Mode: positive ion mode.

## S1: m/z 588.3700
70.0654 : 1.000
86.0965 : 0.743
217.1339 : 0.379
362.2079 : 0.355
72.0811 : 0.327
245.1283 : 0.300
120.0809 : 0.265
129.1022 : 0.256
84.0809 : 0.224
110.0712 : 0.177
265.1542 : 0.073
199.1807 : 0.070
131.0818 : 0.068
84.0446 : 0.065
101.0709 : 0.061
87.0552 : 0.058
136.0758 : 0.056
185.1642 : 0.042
Fragments with one fitting formula: 136.0758 C8H10NO+, 131.0818 C5H11N2O2+, 120.0809 C8H10N+, 110.0712 C5H8N3+, 101.0709 C4H9N2O+, 87.0552 C3H7N2O+, 86.0965 C5H12N+, 84.0809 C5H10N+, 84.0446 C4H6NO+, 72.0811 C4H10N+, 70.0654 C4H8N+. Formula: undetermined. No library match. It comes off at 229 s.

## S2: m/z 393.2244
393.2250 : 1.000 [C20H34NaO6+ precursor]
375.2143 : 0.267 [C20H32NaO5+ (loss of H2O)]
376.2185 : 0.030
357.2037 : 0.011
86.0963 : 0.011
Tentatively 6-keto-PGF1a, CCCCCC(O)C=CC1C(O)CC(O)C1CC(=O)CCCCC(=O)O (C20H34O6, [M+Na]+). Class: Fatty Acyls. (p = 0.65). It comes off at 230 s.
Structure candidates for C20H34O6 [M+Na]+, most likely first: 0.65 6-keto-PGF1a, CCCCCC(O)C=CC1C(O)CC(O)C1CC(=O)CCCCC(=O)O; 0.12 TXB2, CCCCCC(O)C=CC1OC(O)CC(O)C1CC=CCCCC(=O)O; 0.06 19R-Hydroxy-PGE1, CC(O)CCCC(O)C=CC1C(O)CC(=O)C1CCCCCCC(=O)O; 0.17 not listed

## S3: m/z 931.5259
159.0918 : 1.000 [C10H11N2+]
86.0965 : 0.644 [C5H12N+]
70.0654 : 0.582 [C4H8N+]
373.1868 : 0.247
72.0810 : 0.223 [C4H10N+]
272.1760 : 0.187 [C16H22N3O+]
159.1125 : 0.094 [C7H15N2O2+]
129.1021 : 0.094
269.1598 : 0.082 [C11H25O7+]
84.0808 : 0.080 [C5H10N+]
187.1074 : 0.076 [C8H15N2O3+]
84.0445 : 0.076 [C4H6NO+]
120.0812 : 0.062 [C8H10N+]
183.1483 : 0.051 [C10H19N2O+]
102.0550 : 0.042 [C4H8NO2+]
173.1297 : 0.041
262.9745 : 0.041
132.0814 : 0.038
The ion is C44H71N10O12+. This scan alone may not settle the call. (p = 0.91). It comes off at 230 s.

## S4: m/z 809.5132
70.0654 : 1.000 [C4H8N+]
86.0965 : 0.771 [C5H12N+]
229.1545 : 0.585 [C11H21N2O3+]
183.1492 : 0.523 [C10H19N2O+]
298.1759 : 0.479 [C14H24N3O4+]
211.1439 : 0.373 [C11H19N2O2+]
171.1128 : 0.197 [C8H15N2O2+]
143.1181 : 0.192 [C7H15N2O+]
526.3229 : 0.191 [C25H44N5O7+]
280.1649 : 0.186 [C14H22N3O3+]
316.1865 : 0.172 [C14H26N3O5+]
157.0968 : 0.159 [C7H13N2O2+]
185.0920 : 0.149 [C8H13N2O3+]
129.1022 : 0.097
581.3635 : 0.097
72.0809 : 0.093 [C4H10N+]
84.0809 : 0.071 [C5H10N+]
201.1236 : 0.069 [C9H17N2O3+]
[M+H]+ of C39H68N8O10; a weak lead is CCC(C)C(NC(=O)C(N)CO)C(=O)NC(C(=O)N1CCCC1C(=O)NCC(=O)NC(CC(C)C)C(=O)N1CCCC1C(=O)NC(CC(C)C)C(=O)O)C(C)CC or something close to it. (p = 0.51). It comes off at 235 s.

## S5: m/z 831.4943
70.0654 : 1.000 [C4H8N+]
86.0965 : 0.813 [C5H12N+]
84.0809 : 0.584 [C5H10N+]
129.1020 : 0.579
72.0811 : 0.429 [C4H10N+]
84.0444 : 0.383 [C4H6NO+]
110.0715 : 0.267 [C5H8N3+]
104.0529 : 0.257
120.0807 : 0.167 [C8H10N+]
136.0759 : 0.166 [C8H10NO+]
101.0709 : 0.162 [C4H9N2O+]
102.0550 : 0.153 [C4H8NO2+]
56.0499 : 0.145 [C3H6N+]
74.0602 : 0.060 [C3H8NO+]
215.1404 : 0.058 [C13H20NaO+]
71.0686 : 0.053
201.1240 : 0.050
69.0700 : 0.047 [C5H9+]
[M+Na]+ of C39H68N8O10; a weak lead is CCC(C)C(NC(=O)C(N)CO)C(=O)NC(C(=O)N1CCCC1C(=O)NCC(=O)NC(CC(C)C)C(=O)N1CCCC1C(=O)NC(CC(C)C)C(=O)O)C(C)CC or something close to it. This ion alone may not settle the call. (p = 0.50). It comes off at 237 s.

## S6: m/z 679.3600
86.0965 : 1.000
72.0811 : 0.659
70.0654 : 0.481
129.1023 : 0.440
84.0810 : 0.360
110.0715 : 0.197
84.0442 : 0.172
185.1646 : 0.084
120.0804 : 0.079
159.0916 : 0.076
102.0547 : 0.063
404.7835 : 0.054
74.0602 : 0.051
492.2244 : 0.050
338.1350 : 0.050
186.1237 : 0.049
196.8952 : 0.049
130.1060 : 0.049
Fragments with one fitting formula: 159.0916 C10H11N2+, 120.0804 C8H10N+, 110.0715 C5H8N3+, 102.0547 C4H8NO2+, 86.0965 C5H12N+, 84.0810 C5H10N+, 84.0442 C4H6NO+, 74.0602 C3H8NO+, 72.0811 C4H10N+, 70.0654 C4H8N+. Formula: undetermined. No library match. It comes off at 240 s.

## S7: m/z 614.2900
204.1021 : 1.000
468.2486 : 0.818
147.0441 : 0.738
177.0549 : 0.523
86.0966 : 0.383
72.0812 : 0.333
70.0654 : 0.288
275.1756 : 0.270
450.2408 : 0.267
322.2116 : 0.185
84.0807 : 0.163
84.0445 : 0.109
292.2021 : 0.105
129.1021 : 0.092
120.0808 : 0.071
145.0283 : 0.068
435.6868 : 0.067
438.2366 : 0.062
Fragments with one fitting formula: 120.0808 C8H10N+, 86.0966 C5H12N+, 84.0807 C5H10N+, 84.0445 C4H6NO+, 72.0812 C4H10N+, 70.0654 C4H8N+. Formula: undetermined. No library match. It comes off at 244 s.

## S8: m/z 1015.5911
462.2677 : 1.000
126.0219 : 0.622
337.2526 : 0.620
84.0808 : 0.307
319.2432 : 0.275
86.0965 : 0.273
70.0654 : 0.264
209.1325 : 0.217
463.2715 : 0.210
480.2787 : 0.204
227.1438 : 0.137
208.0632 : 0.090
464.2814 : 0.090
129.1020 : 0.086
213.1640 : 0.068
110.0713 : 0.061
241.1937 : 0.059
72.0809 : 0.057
Fragments with one fitting formula: 110.0713 C5H8N3+, 86.0965 C5H12N+, 84.0808 C5H10N+, 72.0809 C4H10N+, 70.0654 C4H8N+. Formula: undetermined. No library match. It comes off at 246 s.

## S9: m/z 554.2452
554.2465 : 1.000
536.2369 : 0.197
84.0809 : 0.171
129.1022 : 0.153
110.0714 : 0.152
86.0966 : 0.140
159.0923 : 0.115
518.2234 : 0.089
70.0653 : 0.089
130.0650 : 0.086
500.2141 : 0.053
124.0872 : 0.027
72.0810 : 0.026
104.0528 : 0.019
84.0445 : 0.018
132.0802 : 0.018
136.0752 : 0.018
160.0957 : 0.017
Mass differences fit 2 H2O to 518.2234, 3 H2O to 500.2141. Fragments with one fitting formula: 132.0802 C9H10N+, 130.0650 C9H8N+, 124.0872 C6H10N3+, 110.0714 C5H8N3+, 86.0966 C5H12N+, 84.0809 C5H10N+, 84.0445 C4H6NO+, 72.0810 C4H10N+, 70.0653 C4H8N+. Ranked ion formulas (unconfirmed): C24H36N5O10+ (score 0.17, explains 90%). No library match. It comes off at 250 s.

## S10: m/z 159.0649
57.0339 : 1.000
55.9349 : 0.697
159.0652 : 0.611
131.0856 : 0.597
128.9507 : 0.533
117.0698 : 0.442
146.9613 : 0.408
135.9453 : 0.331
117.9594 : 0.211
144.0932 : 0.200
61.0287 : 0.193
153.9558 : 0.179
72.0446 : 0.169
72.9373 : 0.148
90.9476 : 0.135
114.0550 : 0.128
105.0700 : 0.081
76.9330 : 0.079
C7H11O4+; most likely C7H10O4 as [M+H]+. No structure assigned. It comes off at 250 s.

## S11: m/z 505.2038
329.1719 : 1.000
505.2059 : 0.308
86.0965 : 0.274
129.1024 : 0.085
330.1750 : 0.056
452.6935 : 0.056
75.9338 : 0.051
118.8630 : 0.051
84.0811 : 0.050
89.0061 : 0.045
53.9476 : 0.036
Mass differences fit C6H8O6 to 329.1719. Fragments with one fitting formula: 86.0965 C5H12N+. Formula: undetermined. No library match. It comes off at 252 s.

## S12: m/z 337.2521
209.1324 : 1.000 [C16H17+]
337.2525 : 0.905 [C24H33O+ precursor]
227.1436 : 0.514 [C16H19O+]
319.2422 : 0.485 [C24H31+ (loss of H2O)]
177.0547 : 0.406
145.0284 : 0.142
183.1167 : 0.058 [C14H15+]
85.0649 : 0.056 [C5H9O+]
211.1482 : 0.056 [C16H19+]
293.2275 : 0.055
210.1356 : 0.052
159.1169 : 0.051 [C12H15+]
320.2432 : 0.049
223.1481 : 0.048 [C17H19+]
171.1165 : 0.046 [C13H15+]
228.1454 : 0.044
199.1479 : 0.043 [C15H19+]
81.0700 : 0.043 [C6H9+]
Ion formula probably C24H33O+. This scan alone may not settle the call. (p = 0.89). It comes off at 253 s.

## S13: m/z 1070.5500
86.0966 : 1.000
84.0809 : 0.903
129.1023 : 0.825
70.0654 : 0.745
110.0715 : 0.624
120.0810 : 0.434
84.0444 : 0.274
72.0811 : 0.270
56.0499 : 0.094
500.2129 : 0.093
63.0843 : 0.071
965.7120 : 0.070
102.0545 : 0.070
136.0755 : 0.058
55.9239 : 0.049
Fragments with one fitting formula: 136.0755 C8H10NO+, 120.0810 C8H10N+, 110.0715 C5H8N3+, 102.0545 C4H8NO2+, 86.0966 C5H12N+, 84.0809 C5H10N+, 84.0444 C4H6NO+, 72.0811 C4H10N+, 70.0654 C4H8N+, 56.0499 C3H6N+. Formula: undetermined. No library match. It comes off at 253 s.

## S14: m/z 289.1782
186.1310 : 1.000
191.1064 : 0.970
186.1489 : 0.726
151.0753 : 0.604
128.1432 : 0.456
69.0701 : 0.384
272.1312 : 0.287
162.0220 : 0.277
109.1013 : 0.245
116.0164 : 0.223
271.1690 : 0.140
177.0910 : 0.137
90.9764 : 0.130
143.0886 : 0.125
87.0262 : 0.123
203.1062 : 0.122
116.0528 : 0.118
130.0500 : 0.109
The ion is C18H25O3+. This scan alone may not settle the call. Some main peaks are unassigned, so the spectrum may be mixed. It comes off at 253 s.

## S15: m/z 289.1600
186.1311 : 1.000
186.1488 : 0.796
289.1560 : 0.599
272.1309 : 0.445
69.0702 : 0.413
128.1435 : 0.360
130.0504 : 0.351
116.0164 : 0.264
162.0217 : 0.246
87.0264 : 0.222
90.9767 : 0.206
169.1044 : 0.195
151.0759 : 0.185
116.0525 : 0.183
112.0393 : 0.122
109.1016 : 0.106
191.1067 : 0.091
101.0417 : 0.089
Fragments with one fitting formula: 130.0504 C5H8NO3+, 128.1435 C8H18N+, 112.0393 C5H6NO2+, 109.1016 C8H13+, 69.0702 C5H9+. Formula: undetermined. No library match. It comes off at 256 s.

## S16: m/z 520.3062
520.3075 : 1.000 [C27H47NNaO5S+ precursor]
148.0038 : 0.612
456.3092 : 0.292 [C26H43NNaO4+ (loss of CH4OS)]
86.0965 : 0.125 [C5H12N+]
395.2565 : 0.100
502.2616 : 0.048
70.0655 : 0.047 [C4H8N+]
457.3118 : 0.041
484.2480 : 0.038
84.0809 : 0.031 [C5H10N+]
353.0753 : 0.026
80.0638 : 0.025
72.0813 : 0.024
C27H47NNaO5S+; most likely C27H47NO5S as [M+Na]+. No structure assigned. (p = 0.81). It comes off at 257 s.
Structure candidates for C27H47NO5S [M+Na]+, most likely first: 0.08 CC1CCC2(C)C(C1)CC(O)C1C2CCC2(C)C(C(C)CCC(=O)NCCS(=O)(=O)O)CCC12; 0.07 CC(CCC(=O)NCCS(=O)(=O)O)C1CCC2C1(C)CCC1C3(C)CCCCC3CC(O)C12C; 0.07 COC1CCC2(C)C(CCC3C2CCC2(C)C(C(C)CCC(=O)NCCS(=O)(=O)O)CCC32)C1 (in silico); 0.04 CC(CCCC(=O)NCCS(=O)(=O)O)C1CCC2C3CCC4CC(O)CCC4(C)C3CCC12C (in silico); 0.04 CC(CC(C)C1CCC2C3CCC4CC(O)CCC4(C)C3CCC12C)C(=O)NCCS(=O)(=O)O; 0.70 not listed

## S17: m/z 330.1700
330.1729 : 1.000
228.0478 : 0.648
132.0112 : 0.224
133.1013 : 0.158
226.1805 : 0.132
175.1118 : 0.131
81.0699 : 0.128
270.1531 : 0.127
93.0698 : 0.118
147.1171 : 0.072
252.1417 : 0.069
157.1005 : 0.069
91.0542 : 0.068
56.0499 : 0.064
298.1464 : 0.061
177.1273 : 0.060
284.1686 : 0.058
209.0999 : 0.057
Fragments with one fitting formula: 147.1171 C11H15+, 133.1013 C10H13+, 93.0698 C7H9+, 91.0542 C7H7+, 81.0699 C6H9+, 56.0499 C3H6N+. Formula: undetermined. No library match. It comes off at 257 s.

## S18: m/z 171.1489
89.0709 : 1.000 [C3H9N2O+ (loss of C6H10)]
171.1492 : 0.908 [C9H19N2O+ precursor]
72.0447 : 0.646 [C3H6NO+ (loss of C6H13N)]
148.9772 : 0.365
130.9664 : 0.184
83.0857 : 0.183 [C6H11+ (loss of C3H8N2O)]
55.0547 : 0.077 [C4H7+]
125.9610 : 0.071
89.9397 : 0.056
107.9500 : 0.053
92.0495 : 0.043 [C6H6N+ (loss of C3H13NO)]
156.0936 : 0.030
[M+H]+ of C9H18N2O; a weak lead is 3-Cyclohexyl-1,1-dimethylurea, CN(C)C(=O)NC1CCCCC1 or something close to it. (p = 0.64). It comes off at 257 s.
Structure candidates for C9H18N2O [M+H]+, most likely first: 0.35 3-Cyclohexyl-1,1-dimethylurea, CN(C)C(=O)NC1CCCCC1; 0.65 not listed

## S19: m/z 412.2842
337.2521 : 1.000 [C24H33O+ (loss of C2H5NO2)]
412.2850 : 0.844 [C26H38NO3+ precursor]
76.0396 : 0.560 [C2H6NO2+]
319.2414 : 0.452 [C24H31+ (loss of C2H7NO3)]
227.1438 : 0.352 [C16H19O+]
209.1322 : 0.339 [C16H17+]
159.1175 : 0.277 [C12H15+]
213.1637 : 0.265 [C16H21+]
227.1793 : 0.247 [C17H23+]
158.0814 : 0.241 [C7H12NO3+]
199.1481 : 0.135 [C15H19+]
81.0700 : 0.132 [C6H9+]
145.1013 : 0.128 [C11H13+]
183.1163 : 0.123 [C14H15+]
107.0857 : 0.121 [C8H11+]
225.1634 : 0.107 [C17H21+]
338.2544 : 0.101
133.1013 : 0.101 [C10H13+]
C26H38NO3+; most likely C26H41NO5 as [M+H-2H2O]+. No structure assigned. Class: Steroids and steroid derivatives. (p = 0.88). It comes off at 265 s.

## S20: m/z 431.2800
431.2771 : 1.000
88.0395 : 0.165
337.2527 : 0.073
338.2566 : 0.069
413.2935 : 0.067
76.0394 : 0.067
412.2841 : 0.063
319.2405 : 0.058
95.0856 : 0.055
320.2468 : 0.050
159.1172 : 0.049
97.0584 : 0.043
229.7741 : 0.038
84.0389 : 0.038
Fragments with one fitting formula: 159.1172 C12H15+, 95.0856 C7H11+, 88.0395 C3H6NO2+, 76.0394 C2H6NO2+. Formula: undetermined. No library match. It comes off at 266 s.

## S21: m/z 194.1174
194.1176 : 1.000 [C11H16NO2+ precursor]
135.0440 : 0.646 [C8H7O2+ (loss of C3H9N)]
58.0656 : 0.189 [C3H8N+]
107.0491 : 0.030 [C7H7O+ (loss of C4H9NO)]
136.0480 : 0.020
Tentatively (4-carboxyphenyl)methyl-trimethylazanium, C[N+](C)(C)Cc1ccc(C(=O)O)cc1 (C11H16NO2, [M]+). (p = 0.58). It comes off at 267 s.
Structure candidates for C11H16NO2 [M]+, most likely first: 0.58 (4-carboxyphenyl)methyl-trimethylazanium, C[N+](C)(C)Cc1ccc(C(=O)O)cc1; 0.06 (3-carboxyphenyl)methyl-trimethylazanium, C[N+](C)(C)Cc1cccc(C(=O)O)c1; 0.36 not listed

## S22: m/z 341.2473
341.2480 : 1.000 [C23H33O2+ precursor]
213.1629 : 0.141 [C16H21+]
171.1167 : 0.131 [C13H15+]
281.2260 : 0.120 [C21H29+ (loss of C2H4O2)]
159.1167 : 0.104 [C12H15+]
323.2381 : 0.103 [C23H31O+ (loss of H2O)]
213.1269 : 0.103 [C15H17O+]
185.1328 : 0.102 [C14H17+]
199.1476 : 0.094 [C15H19+]
147.1166 : 0.092 [C11H15+]
231.1383 : 0.085 [C15H19O2+]
107.0855 : 0.083 [C8H11+]
161.1327 : 0.080 [C12H17+]
121.1010 : 0.075 [C9H13+]
119.0855 : 0.074 [C9H11+]
105.0700 : 0.055 [C8H9+]
109.1013 : 0.054 [C8H13+]
173.1324 : 0.053 [C13H17+]
C23H33O2+; most likely C23H36O4 as [M+H-2H2O]+. No structure assigned. Class: Steroids and steroid derivatives. (p = 0.85). It comes off at 269 s.
Structure candidates for C23H36O4 [M+H-2H2O]+, most likely first: 0.08 CC(CC(=O)O)C1CCC2C3C=CC4CC(O)CCC4(C)C3CC(O)C12C; 0.03 CC(CC(=O)O)C1C=CC2C3C(O)CC4CC(O)CCC4(C)C3CCC12C (in silico); 0.89 not listed

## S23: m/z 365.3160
365.3171 : 1.000 [C22H41N2O2+ precursor]
72.0811 : 0.819 [C4H10N+]
348.2885 : 0.703 [C22H38NO2+ (loss of NH3)]
70.0654 : 0.297 [C4H8N+]
95.0857 : 0.171 [C7H11+]
81.0699 : 0.151 [C6H9+]
67.0546 : 0.081 [C5H7+]
349.2931 : 0.076
330.2769 : 0.067
98.0602 : 0.060 [C5H8NO+]
109.1014 : 0.054 [C8H13+]
93.0704 : 0.053 [C7H9+]
121.1009 : 0.052 [C9H13+]
138.0547 : 0.052 [C7H8NO2+]
69.0702 : 0.040 [C5H9+]
Tentatively the lipid FA 18:3;O amide of putrescine (C22H40N2O2, [M+H]+). (p = 0.84). It comes off at 272 s.

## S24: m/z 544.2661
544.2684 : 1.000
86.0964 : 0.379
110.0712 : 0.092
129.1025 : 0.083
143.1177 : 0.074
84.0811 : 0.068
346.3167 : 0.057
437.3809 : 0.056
Fragments with one fitting formula: 143.1177 C7H15N2O+, 110.0712 C5H8N3+, 86.0964 C5H12N+, 84.0811 C5H10N+. Formula: undetermined. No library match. It comes off at 273 s.

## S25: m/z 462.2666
126.0219 : 1.000 [C2H8NO3S+]
337.2524 : 0.705 [C24H33O+]
462.2672 : 0.613 [C26H40NO4S+ precursor]
319.2419 : 0.434 [C24H31+]
209.1325 : 0.399 [C16H17+]
227.1432 : 0.322 [C16H19O+]
208.0639 : 0.234 [C7H14NO4S+]
199.1481 : 0.231 [C15H19+]
213.1637 : 0.194 [C16H21+]
159.1169 : 0.178 [C12H15+]
227.1786 : 0.149 [C17H23+]
185.1322 : 0.125 [C14H17+]
107.0855 : 0.124 [C8H11+]
145.1012 : 0.112 [C11H13+]
119.0855 : 0.106 [C9H11+]
241.1950 : 0.105 [C18H25+]
211.1477 : 0.104 [C16H19+]
157.1010 : 0.100 [C12H13+]
Ion formula probably C26H40NO4S+. (p = 0.64). It comes off at 275 s.

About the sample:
Source: Mus musculus
Acquired on: Q Exactive
Preparation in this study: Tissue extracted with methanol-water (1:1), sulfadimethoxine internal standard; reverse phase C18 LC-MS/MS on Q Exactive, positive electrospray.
Material: stomach
Method: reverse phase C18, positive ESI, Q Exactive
Extract: methanol-water (1:1)
Title: ABX 3D Mouse Plates 1-16
